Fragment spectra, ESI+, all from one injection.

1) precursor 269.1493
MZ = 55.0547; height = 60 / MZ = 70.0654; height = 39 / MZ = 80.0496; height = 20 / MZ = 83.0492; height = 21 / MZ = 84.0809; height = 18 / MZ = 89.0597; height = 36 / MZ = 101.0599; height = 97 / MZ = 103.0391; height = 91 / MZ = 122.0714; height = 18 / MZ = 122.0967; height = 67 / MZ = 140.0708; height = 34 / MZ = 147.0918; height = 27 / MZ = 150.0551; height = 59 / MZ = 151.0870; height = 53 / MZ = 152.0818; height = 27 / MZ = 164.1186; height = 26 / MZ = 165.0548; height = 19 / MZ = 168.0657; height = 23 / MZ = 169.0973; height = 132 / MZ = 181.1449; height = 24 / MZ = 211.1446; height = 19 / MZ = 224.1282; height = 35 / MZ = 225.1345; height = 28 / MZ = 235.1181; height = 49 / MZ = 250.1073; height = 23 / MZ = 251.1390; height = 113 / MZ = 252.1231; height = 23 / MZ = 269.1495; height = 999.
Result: Tentative composition C13H21N2O4+. This scan alone may not settle the call. It comes off at 56 s.
Peaks: m/z 55.0547 C4H7+; m/z 70.0654 C4H8N+; m/z 80.0496 C5H6N+; m/z 83.0492 C5H7O+; m/z 84.0809 C5H10N+; m/z 89.0597 C4H9O2+; m/z 101.0599 C5H9O2+; m/z 103.0391 C4H7O3+; m/z 122.0967 C8H12N+; m/z 140.0708 C7H10NO2+; m/z 147.0918 C9H11N2+; m/z 150.0551 C8H8NO2+; m/z 151.0870 C8H11N2O+; m/z 165.0548 C9H9O3+; m/z 168.0657 C8H10NO3+; m/z 169.0973 C8H13N2O2+; m/z 211.1446 C11H19N2O2+ loss of C2H2O2; m/z 224.1282 C12H18NO3+ loss of CH3NO; m/z 251.1390 C13H19N2O3+ loss of H2O; m/z 252.1231 C13H18NO4+ loss of NH3; m/z 269.1495 C13H21N2O4+ precursor

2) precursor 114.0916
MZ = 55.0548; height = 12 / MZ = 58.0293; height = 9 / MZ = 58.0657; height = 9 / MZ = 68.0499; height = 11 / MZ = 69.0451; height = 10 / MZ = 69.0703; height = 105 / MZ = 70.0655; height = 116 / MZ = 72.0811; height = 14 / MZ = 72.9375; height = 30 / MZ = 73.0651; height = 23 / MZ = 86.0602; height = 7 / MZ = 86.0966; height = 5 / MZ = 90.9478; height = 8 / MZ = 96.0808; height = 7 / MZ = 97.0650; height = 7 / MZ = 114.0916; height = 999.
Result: [M+H]+ of C6H11NO; best candidate, uncertain: Caprolactam, OC1=NCCCCC1. This scan alone may not settle the call. It comes off at 57 s.
Peaks: m/z 55.0548 C4H7+ loss of C2H5NO; m/z 58.0293 C2H4NO+ loss of C4H8; m/z 58.0657 C3H8N+ loss of C3H4O; m/z 68.0499 C4H6N+ loss of C2H6O; m/z 69.0703 C5H9+ loss of CH3NO; m/z 70.0655 C4H8N+ loss of C2H4O; m/z 72.0811 C4H10N+ loss of C2H2O; m/z 73.0651 C4H9O+ loss of C2H3N; m/z 86.0602 C4H8NO+ loss of C2H4; m/z 86.0966 C5H12N+ loss of CO; m/z 96.0808 C6H10N+ loss of H2O; m/z 97.0650 C6H9O+ loss of NH3; m/z 114.0916 C6H12NO+ precursor
Structure candidates, most likely first: Caprolactam, OC1=NCCCCC1 as [M+H]+ (0.60); Aminocaproic acid, NCCCCCC(=O)O as [M+H-H2O]+ (0.03); something else (0.37)

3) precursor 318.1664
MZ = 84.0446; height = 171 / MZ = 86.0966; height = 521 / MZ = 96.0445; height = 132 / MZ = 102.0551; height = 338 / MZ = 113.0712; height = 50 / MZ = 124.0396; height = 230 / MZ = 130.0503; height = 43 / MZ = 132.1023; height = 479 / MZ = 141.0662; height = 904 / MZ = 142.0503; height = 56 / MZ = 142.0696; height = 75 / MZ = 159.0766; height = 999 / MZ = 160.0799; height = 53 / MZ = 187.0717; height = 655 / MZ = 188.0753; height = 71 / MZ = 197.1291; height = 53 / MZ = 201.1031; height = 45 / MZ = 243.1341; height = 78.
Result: [M+H]+ of C13H23N3O6; a weak lead is Gly-Glu-Leu, CC(C)CC(NC(=O)C(CCC(=O)O)NC(=O)CN)C(=O)O or something close to it. Class: Carboxylic acids and derivatives. It comes off at 57 s.
Peaks: m/z 84.0446 C4H6NO+; m/z 86.0966 C5H12N+; m/z 96.0445 C5H6NO+; m/z 102.0551 C4H8NO2+; m/z 113.0712 C5H9N2O+; m/z 124.0396 C6H6NO2+; m/z 130.0503 C5H8NO3+; m/z 132.1023 C6H14NO2+; m/z 141.0662 C6H9N2O2+; m/z 142.0503 C6H8NO3+; m/z 159.0766 C6H11N2O3+; m/z 187.0717 C7H11N2O4+; m/z 197.1291 C10H17N2O2+; m/z 201.1031 C12H13N2O+; m/z 243.1341 C11H19N2O4+ loss of C2H5NO2
Structure candidates for C13H23N3O6 [M+H]+, most likely first: Gly-Glu-Leu, CC(C)CC(NC(=O)C(CCC(=O)O)NC(=O)CN)C(=O)O (0.33); Gly-Glu-Ile, CCC(C)C(NC(=O)C(CCC(=O)O)NC(=O)CN)C(=O)O (0.09); something else (0.58)

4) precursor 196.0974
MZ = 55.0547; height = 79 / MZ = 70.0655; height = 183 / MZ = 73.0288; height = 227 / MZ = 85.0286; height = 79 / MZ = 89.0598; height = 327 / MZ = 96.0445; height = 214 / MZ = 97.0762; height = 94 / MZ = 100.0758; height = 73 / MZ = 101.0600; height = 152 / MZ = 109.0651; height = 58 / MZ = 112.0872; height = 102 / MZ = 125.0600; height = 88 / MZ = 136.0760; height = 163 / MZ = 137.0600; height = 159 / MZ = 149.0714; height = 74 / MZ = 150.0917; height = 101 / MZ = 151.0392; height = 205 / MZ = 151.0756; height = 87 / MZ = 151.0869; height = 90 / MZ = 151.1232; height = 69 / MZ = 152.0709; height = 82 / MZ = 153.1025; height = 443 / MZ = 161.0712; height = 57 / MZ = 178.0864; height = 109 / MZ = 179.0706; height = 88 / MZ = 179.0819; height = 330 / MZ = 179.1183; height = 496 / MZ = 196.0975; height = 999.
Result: Tentative composition C10H14NO3+. It comes off at 57 s.
Peaks: m/z 55.0547 C4H7+; m/z 70.0655 C4H8N+; m/z 73.0288 C3H5O2+; m/z 85.0286 C4H5O2+; m/z 89.0598 C4H9O2+; m/z 96.0445 C5H6NO+; m/z 100.0758 C5H10NO+ loss of C5H4O2; m/z 101.0600 C5H9O2+ loss of C5H5NO; m/z 109.0651 C7H9O+ loss of C3H5NO2; m/z 125.0600 C7H9O2+ loss of C3H5NO; m/z 136.0760 C8H10NO+ loss of C2H4O2; m/z 137.0600 C8H9O2+ loss of C2H5NO; m/z 150.0917 C9H12NO+ loss of CH2O2; m/z 151.0392 C8H7O3+ loss of C2H7N; m/z 151.0756 C9H11O2+ loss of CH3NO; m/z 152.0709 C8H10NO2+ loss of C2H4O; m/z 178.0864 C10H12NO2+ loss of H2O; m/z 179.0706 C10H11O3+ loss of NH3; m/z 196.0975 C10H14NO3+ precursor

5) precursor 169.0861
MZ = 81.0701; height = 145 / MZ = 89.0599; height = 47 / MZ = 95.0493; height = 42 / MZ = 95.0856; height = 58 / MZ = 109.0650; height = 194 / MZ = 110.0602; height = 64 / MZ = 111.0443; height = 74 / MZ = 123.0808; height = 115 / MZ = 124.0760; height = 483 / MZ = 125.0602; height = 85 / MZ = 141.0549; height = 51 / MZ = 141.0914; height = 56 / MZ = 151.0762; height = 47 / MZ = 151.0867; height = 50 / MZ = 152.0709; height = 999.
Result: Ion C9H13O3+, likely [M+H]+ of C9H12O3; structure open. Some main peaks are unassigned, so the spectrum may be mixed. It comes off at 58 s.

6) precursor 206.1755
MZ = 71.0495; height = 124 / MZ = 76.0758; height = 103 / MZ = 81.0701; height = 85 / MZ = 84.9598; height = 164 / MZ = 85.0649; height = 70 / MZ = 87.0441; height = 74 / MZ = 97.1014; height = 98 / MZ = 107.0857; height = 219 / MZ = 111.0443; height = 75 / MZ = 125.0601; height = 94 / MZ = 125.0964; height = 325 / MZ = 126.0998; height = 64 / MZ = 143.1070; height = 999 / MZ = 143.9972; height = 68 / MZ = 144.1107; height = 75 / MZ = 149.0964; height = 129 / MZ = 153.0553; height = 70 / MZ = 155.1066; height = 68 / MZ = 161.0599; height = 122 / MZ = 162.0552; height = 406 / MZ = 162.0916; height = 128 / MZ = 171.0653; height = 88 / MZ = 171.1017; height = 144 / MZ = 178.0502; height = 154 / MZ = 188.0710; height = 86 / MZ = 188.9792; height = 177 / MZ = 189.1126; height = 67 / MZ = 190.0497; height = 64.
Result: Ion C10H24NO3+, likely [M+NH4]+ of C10H20O3; structure open. It comes off at 58 s.
Peaks: m/z 71.0495 C4H7O+; m/z 81.0701 C6H9+; m/z 85.0649 C5H9O+; m/z 87.0441 C4H7O2+; m/z 97.1014 C7H13+; m/z 107.0857 C8H11+ loss of C2H13NO3; m/z 125.0964 C8H13O+ loss of C2H11NO2; m/z 143.1070 C8H15O2+ loss of C2H9NO

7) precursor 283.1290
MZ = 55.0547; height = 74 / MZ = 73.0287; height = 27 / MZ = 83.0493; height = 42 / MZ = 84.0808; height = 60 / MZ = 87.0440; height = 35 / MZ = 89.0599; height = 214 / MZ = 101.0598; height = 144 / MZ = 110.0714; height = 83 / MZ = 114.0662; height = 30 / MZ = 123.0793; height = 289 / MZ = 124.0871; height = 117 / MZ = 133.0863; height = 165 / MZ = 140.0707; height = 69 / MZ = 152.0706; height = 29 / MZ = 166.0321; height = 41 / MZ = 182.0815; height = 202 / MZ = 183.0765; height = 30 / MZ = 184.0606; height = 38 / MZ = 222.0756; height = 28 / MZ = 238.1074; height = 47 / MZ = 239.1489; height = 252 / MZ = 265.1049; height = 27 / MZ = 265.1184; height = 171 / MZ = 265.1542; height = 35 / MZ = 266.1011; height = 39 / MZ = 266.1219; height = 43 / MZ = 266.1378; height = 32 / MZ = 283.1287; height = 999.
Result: Tentative composition C13H19N2O5+. This scan alone may not settle the call. It comes off at 60 s.
Peaks: m/z 55.0547 C4H7+; m/z 73.0287 C3H5O2+; m/z 83.0493 C5H7O+; m/z 84.0808 C5H10N+; m/z 87.0440 C4H7O2+; m/z 89.0599 C4H9O2+; m/z 101.0598 C5H9O2+; m/z 133.0863 C6H13O3+; m/z 140.0707 C7H10NO2+; m/z 152.0706 C8H10NO2+; m/z 182.0815 C9H12NO3+; m/z 183.0765 C8H11N2O3+; m/z 184.0606 C8H10NO4+ loss of C5H9NO; m/z 222.0756 C11H12NO4+ loss of C2H7NO; m/z 238.1074 C12H16NO4+ loss of CH3NO; m/z 265.1184 C13H17N2O4+ loss of H2O; m/z 283.1287 C13H19N2O5+ precursor

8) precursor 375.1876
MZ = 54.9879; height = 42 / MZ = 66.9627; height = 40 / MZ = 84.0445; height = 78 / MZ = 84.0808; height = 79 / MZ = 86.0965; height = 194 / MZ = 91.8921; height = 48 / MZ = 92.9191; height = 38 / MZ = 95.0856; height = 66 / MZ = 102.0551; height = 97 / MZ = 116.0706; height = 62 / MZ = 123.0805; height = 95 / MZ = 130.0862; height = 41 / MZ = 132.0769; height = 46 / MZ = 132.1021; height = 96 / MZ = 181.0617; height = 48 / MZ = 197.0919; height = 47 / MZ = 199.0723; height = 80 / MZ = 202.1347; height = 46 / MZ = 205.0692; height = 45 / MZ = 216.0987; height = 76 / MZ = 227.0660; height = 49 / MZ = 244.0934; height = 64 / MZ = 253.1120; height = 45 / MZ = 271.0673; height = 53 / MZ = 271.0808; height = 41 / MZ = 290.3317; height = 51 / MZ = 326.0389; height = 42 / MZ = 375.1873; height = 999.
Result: Ion C15H27N4O7+, likely [M+H]+ of C15H26N4O7; structure open. This scan alone may not settle the call. It comes off at 61 s.
Peaks: m/z 84.0445 C4H6NO+; m/z 84.0808 C5H10N+; m/z 86.0965 C5H12N+; m/z 95.0856 C7H11+; m/z 102.0551 C4H8NO2+; m/z 116.0706 C5H10NO2+; m/z 123.0805 C8H11O+; m/z 130.0862 C6H12NO2+; m/z 132.0769 C4H10N3O2+; m/z 132.1021 C6H14NO2+; m/z 181.0617 C8H9N2O3+; m/z 197.0919 C9H13N2O3+; m/z 199.0723 C8H11N2O4+; m/z 202.1347 C12H16N3+; m/z 216.0987 C8H14N3O4+; m/z 227.0660 C9H11N2O5+; m/z 244.0934 C9H14N3O5+; m/z 375.1873 C15H27N4O7+ precursor
Structure candidates for C15H26N4O7 [M+H]+, most likely first: Asn-Glu-Ile, CCC(C)C(NC(=O)C(CCC(=O)O)NC(=O)C(N)CC(N)=O)C(=O)O (0.07); Asn-Glu-Leu, CC(C)CC(NC(=O)C(CCC(=O)O)NC(=O)C(N)CC(N)=O)C(=O)O (0.05); something else (0.88)

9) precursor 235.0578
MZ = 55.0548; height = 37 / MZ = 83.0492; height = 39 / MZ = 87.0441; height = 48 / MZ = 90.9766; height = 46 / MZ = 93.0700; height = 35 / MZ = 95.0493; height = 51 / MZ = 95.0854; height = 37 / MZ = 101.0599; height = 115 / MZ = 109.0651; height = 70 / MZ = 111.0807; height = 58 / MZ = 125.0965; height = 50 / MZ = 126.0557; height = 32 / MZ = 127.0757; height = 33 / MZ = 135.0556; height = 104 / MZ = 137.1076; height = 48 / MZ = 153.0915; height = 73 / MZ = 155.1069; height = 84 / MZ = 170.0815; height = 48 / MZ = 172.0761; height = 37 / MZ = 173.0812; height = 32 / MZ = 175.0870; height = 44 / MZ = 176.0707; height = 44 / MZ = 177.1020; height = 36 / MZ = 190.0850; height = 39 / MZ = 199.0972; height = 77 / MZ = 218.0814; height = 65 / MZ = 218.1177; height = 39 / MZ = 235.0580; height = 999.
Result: Fragments with one fitting formula: 127.0757 C7H11O2+, 111.0807 C7H11O+, 109.0651 C7H9O+, 101.0599 C5H9O2+, 95.0854 C7H11+, 95.0493 C6H7O+, 93.0700 C7H9+, 87.0441 C4H7O2+, 83.0492 C5H7O+, 55.0548 C4H7+. It comes off at 61 s.

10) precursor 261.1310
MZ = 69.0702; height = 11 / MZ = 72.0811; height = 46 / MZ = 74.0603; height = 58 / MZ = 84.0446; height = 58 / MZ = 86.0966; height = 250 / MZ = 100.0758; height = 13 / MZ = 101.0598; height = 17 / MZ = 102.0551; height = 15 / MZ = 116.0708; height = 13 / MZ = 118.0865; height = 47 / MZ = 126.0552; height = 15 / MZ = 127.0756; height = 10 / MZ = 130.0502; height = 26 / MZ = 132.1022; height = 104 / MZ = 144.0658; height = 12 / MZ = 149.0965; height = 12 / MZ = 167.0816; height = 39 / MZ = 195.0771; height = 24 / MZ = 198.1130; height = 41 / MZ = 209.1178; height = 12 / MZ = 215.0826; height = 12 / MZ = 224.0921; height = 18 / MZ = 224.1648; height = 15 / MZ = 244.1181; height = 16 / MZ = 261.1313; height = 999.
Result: Ranked ion formulas (unconfirmed): C8H17N6O4+ (score 0.12, explains 68%). Fragments with one fitting formula: 167.0816 C8H11N2O2+, 132.1022 C6H14NO2+, 126.0552 C6H8NO2+, 118.0865 C5H12NO2+, 116.0708 C5H10NO2+, 102.0551 C4H8NO2+, 100.0758 C5H10NO+, 86.0966 C5H12N+, 84.0446 C4H6NO+, 74.0603 C3H8NO+, 72.0811 C4H10N+. It comes off at 62 s.

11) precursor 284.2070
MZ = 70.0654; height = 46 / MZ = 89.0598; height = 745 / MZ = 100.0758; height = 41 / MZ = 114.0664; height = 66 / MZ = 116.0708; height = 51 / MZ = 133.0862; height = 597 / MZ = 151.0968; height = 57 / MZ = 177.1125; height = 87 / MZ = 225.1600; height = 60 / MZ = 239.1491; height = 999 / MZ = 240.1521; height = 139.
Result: [M+NH4]+ of C12H26O6; best candidate, uncertain: 3,6,9,12,15-Pentaoxaheptadecan-1-ol, CCOCCOCCOCCOCCOCCO. It comes off at 63 s.
Peaks: m/z 89.0598 C4H9O2+; m/z 133.0862 C6H13O3+; m/z 151.0968 C6H15O4+; m/z 239.1491 C10H23O6+ loss of C2H7N
Structure candidates for C12H26O6 [M+NH4]+, most likely first: 3,6,9,12,15-Pentaoxaheptadecan-1-ol, CCOCCOCCOCCOCCOCCO (0.53); something else (0.47)

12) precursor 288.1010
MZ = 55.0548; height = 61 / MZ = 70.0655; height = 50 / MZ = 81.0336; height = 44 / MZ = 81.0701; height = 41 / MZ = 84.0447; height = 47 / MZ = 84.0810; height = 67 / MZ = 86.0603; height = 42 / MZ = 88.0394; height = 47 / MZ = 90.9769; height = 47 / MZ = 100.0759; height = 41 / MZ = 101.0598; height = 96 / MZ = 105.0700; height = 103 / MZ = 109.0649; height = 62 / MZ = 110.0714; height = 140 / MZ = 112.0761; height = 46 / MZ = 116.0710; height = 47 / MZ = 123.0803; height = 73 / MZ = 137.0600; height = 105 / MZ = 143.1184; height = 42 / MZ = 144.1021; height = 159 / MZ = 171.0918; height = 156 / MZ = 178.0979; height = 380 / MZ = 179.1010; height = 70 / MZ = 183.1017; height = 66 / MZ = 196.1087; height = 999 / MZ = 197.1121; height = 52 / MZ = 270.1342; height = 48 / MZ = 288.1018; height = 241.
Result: Ranked ion formulas (unconfirmed): C11H18N3O4S+ (score 0.62, explains 80%). The first would be C11H17N3O4S as [M+H]+. Assuming C11H18N3O4S+: assigned ions: 196.1087 C9H14N3O2+, 183.1017 C10H15O3+, 178.0979 C9H12N3O+, 144.1021 C7H14NO2+, 143.1184 C7H15N2O+, 137.0600 C8H9O2+, 123.0803 C8H11O+, 116.0710 C5H10NO2+, 110.0714 C5H8N3+, 109.0649 C7H9O+, 105.0700 C8H9+, 101.0598 C5H9O2+, 100.0759 C5H10NO+, 88.0394 C3H6NO2+, 86.0603 C4H8NO+, 84.0810 C5H10N+, 84.0447 C4H6NO+, 81.0701 C6H9+, 81.0336 C5H5O+, 70.0655 C4H8N+, 55.0548 C4H7+. It comes off at 64 s.

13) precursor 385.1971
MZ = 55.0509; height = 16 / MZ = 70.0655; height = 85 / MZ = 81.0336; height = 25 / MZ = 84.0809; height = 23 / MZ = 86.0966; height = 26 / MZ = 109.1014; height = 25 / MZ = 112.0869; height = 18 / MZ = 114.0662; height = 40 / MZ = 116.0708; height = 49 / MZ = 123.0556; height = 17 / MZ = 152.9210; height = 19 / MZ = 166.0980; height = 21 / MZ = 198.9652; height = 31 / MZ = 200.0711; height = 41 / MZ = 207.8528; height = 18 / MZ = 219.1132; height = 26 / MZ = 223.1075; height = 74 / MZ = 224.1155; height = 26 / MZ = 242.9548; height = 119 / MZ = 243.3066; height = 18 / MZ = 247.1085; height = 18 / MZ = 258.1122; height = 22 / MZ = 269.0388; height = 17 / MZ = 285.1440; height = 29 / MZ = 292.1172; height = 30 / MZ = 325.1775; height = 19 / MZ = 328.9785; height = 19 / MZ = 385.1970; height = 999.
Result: Fragments with one fitting formula: 166.0980 C8H12N3O+, 123.0556 C6H7N2O+, 116.0708 C5H10NO2+, 114.0662 C4H8N3O+, 112.0869 C5H10N3+, 109.1014 C8H13+, 86.0966 C5H12N+, 84.0809 C5H10N+, 81.0336 C5H5O+, 70.0655 C4H8N+. It comes off at 64 s.

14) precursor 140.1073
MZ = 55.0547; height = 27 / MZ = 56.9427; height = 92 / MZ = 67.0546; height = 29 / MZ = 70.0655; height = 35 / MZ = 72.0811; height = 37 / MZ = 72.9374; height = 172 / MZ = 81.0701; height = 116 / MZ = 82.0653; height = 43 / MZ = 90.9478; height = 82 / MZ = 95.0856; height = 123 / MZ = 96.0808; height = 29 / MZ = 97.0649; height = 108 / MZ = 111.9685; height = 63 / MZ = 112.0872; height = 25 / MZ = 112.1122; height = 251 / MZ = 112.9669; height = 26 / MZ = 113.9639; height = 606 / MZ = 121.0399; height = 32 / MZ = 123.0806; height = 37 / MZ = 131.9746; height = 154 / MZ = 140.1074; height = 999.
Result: Tentative composition C8H14NO+. Another ion of the same compound would help confirm this. It comes off at 65 s.

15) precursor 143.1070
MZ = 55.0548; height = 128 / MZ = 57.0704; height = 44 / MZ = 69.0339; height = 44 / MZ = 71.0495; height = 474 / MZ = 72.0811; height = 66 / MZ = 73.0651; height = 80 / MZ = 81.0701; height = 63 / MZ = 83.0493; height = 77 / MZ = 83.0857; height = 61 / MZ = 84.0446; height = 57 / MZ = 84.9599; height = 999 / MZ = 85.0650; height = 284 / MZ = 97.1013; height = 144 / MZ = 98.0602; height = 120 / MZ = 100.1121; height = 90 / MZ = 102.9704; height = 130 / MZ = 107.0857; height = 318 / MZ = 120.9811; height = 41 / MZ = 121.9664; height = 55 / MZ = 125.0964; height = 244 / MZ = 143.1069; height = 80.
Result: Ion C8H15O2+, likely [M+H]+ of C8H14O2; structure open. It comes off at 66 s.
Peaks: m/z 55.0548 C4H7+ loss of C4H8O2; m/z 57.0704 C4H9+ loss of C4H6O2; m/z 69.0339 C4H5O+ loss of C4H10O; m/z 71.0495 C4H7O+ loss of C4H8O; m/z 73.0651 C4H9O+ loss of C4H6O; m/z 81.0701 C6H9+ loss of C2H6O2; m/z 83.0493 C5H7O+ loss of C3H8O; m/z 83.0857 C6H11+ loss of C2H4O2; m/z 85.0650 C5H9O+ loss of C3H6O; m/z 97.1013 C7H13+ loss of CH2O2; m/z 107.0857 C8H11+ loss of 2 H2O; m/z 125.0964 C8H13O+ loss of H2O; m/z 143.1069 C8H15O2+ precursor

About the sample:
Organism or sample type: Homo sapiens
Mass spectrometer: Q Exactive
Study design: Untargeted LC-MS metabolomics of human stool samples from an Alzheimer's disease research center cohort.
Sample metadata: material: stool
Study: U19 Stanford ADRC Samples
Tags: metabolomics, stool samples
Repository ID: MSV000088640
